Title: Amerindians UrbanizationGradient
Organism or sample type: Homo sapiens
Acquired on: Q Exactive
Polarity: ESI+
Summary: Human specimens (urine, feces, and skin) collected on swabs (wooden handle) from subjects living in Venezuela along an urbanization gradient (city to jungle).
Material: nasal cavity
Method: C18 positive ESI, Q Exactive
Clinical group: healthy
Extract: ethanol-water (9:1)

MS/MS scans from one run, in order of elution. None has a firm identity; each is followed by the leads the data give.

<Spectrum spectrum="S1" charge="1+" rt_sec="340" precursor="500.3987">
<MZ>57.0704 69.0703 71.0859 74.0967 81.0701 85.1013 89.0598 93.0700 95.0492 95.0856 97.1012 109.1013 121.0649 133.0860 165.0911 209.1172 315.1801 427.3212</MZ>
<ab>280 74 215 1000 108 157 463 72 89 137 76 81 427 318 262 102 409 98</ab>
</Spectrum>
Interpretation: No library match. No formula scored well. By mass alone: 109.1013 C8H13+, 95.0856 C7H11+, 89.0598 C4H9O2+, 85.1013 C6H13+, 81.0701 C6H9+, 74.0967 C4H12N+, 71.0859 C5H11+, 57.0704 C4H9+.

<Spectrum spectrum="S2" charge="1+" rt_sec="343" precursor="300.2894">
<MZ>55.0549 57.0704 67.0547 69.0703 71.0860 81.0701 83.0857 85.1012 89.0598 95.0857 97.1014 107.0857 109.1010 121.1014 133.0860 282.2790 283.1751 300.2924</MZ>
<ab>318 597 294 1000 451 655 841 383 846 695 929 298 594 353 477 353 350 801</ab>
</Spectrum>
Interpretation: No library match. No formula scored well. Precursor loses H2O to 282.2790. By mass alone: 97.1014 C7H13+, 95.0857 C7H11+, 89.0598 C4H9O2+, 83.0857 C6H11+, 81.0701 C6H9+, 71.0860 C5H11+, 69.0703 C5H9+, 57.0704 C4H9+.

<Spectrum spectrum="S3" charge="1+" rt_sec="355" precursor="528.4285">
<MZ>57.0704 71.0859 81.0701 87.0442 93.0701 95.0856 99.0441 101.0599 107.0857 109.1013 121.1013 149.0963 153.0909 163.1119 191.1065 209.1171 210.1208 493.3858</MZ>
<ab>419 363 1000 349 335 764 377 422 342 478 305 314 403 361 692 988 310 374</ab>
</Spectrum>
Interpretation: Peaks explained: 209.1171 C12H17O3+, 81.0701 C6H9+. Best ion formula, uncertain: C30H58NO6+.

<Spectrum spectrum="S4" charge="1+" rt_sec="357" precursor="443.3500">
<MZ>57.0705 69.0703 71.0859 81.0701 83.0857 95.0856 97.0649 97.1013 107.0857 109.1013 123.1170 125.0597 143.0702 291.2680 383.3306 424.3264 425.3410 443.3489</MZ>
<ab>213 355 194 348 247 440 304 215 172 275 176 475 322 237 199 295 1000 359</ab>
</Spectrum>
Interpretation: Best ion formula, uncertain: C29H47O3+. This scan alone may not settle the call.

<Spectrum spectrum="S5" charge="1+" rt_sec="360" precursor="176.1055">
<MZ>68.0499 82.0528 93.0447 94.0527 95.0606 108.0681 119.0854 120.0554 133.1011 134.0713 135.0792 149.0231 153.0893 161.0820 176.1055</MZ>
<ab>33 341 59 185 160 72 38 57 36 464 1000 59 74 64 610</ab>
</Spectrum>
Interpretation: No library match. No formula scored well. By mass alone: 120.0554 C6H6N3+.

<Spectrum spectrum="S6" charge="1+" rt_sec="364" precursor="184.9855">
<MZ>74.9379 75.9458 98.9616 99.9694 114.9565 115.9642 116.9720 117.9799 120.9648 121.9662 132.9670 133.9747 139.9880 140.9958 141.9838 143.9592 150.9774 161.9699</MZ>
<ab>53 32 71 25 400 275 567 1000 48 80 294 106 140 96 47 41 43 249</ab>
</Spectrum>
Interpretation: Likely inorganic or metal-containing ion.

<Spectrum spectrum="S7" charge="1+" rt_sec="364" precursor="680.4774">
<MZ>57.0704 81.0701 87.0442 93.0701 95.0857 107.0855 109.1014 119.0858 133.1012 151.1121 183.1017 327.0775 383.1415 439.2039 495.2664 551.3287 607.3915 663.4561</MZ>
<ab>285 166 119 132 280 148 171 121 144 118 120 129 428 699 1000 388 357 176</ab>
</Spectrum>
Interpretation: Tentatively Tris(2,4-di-tert-butylphenyl)phosphate, CC(C)(C)c1ccc(OP(=O)(Oc2ccc(C(C)(C)C)cc2C(C)(C)C)Oc2ccc(C(C)(C)C)cc2C(C)(C)C)c(C(C)(C)C)c1 (C42H63O4P, [M+NH4]+). This scan alone may not settle the call.
Possible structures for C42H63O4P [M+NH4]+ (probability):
- Tris(2,4-di-tert-butylphenyl)phosphate, CC(C)(C)c1ccc(OP(=O)(Oc2ccc(C(C)(C)C)cc2C(C)(C)C)Oc2ccc(C(C)(C)C)cc2C(C)(C)C)c(C(C)(C)C)c1 (0.51)
- none of these (0.49)

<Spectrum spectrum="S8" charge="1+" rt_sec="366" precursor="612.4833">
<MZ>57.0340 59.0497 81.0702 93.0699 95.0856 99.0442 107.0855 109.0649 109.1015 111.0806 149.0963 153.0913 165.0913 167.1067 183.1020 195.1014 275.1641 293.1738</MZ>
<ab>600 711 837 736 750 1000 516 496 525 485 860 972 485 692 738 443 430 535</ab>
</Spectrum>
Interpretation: Main product ions: 153.0913 C9H13O2+, 149.0963 C10H13O+, 99.0442 C5H7O2+. Best ion formula, uncertain: C35H66NO7+.

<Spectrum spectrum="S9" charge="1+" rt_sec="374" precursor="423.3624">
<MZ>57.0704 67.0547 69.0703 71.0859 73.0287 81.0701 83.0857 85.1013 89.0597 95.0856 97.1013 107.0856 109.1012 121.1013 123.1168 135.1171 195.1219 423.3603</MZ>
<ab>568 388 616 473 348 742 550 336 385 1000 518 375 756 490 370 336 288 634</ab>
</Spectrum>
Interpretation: Best ion formula, uncertain: C30H47O+.

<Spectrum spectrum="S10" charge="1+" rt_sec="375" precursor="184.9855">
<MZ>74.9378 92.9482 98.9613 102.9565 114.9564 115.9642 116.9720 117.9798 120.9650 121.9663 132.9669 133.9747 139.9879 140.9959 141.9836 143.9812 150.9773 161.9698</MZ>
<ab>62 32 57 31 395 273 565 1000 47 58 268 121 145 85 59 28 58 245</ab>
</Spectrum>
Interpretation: Likely inorganic or metal-containing ion.

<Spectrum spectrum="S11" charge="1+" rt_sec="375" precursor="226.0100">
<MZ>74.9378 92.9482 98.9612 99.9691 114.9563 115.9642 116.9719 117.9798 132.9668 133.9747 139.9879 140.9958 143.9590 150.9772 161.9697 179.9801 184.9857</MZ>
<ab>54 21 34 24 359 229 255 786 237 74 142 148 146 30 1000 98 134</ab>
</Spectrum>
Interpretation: Likely inorganic or metal-containing ion.

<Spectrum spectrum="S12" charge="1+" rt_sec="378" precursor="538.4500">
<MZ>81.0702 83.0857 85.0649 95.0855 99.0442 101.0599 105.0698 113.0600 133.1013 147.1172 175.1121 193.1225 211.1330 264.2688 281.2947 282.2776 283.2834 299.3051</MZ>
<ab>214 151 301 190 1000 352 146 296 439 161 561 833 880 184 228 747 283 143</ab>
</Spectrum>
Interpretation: Best ion formula, uncertain: C32H60NO5+. This scan alone may not settle the call.

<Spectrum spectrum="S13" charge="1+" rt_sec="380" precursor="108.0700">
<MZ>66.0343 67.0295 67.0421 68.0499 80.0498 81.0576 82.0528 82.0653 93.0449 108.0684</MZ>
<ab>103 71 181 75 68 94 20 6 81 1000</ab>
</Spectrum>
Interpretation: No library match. No formula scored well. By mass alone: 93.0449 C5H5N2+, 80.0498 C5H6N+, 68.0499 C4H6N+, 67.0295 C3H3N2+, 66.0343 C4H4N+.

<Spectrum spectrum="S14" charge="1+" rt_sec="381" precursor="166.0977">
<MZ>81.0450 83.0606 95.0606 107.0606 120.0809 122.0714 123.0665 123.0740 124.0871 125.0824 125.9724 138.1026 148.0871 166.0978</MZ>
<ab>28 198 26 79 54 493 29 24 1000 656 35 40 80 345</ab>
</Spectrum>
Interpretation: Ion C8H12N3O+, likely [M+H]+ of C8H11N3O; structure open.
Possible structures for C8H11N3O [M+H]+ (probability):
- N-[(2-methylpyrimidin-4-yl)methyl]acetamide, CC(=O)NCc1ccnc(C)n1 (0.05)
- CC(=O)Cc1cnc(C)nc1N (in silico) (0.05)
- Cc1ncc(CCC=O)c(N)n1 (in silico) (0.03)
- none of these (0.87)

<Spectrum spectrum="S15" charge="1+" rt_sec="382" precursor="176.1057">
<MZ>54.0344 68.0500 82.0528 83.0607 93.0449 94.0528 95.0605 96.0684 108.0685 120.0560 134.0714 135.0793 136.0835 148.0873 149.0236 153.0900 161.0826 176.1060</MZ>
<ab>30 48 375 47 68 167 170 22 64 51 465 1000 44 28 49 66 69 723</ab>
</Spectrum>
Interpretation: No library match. No formula scored well.
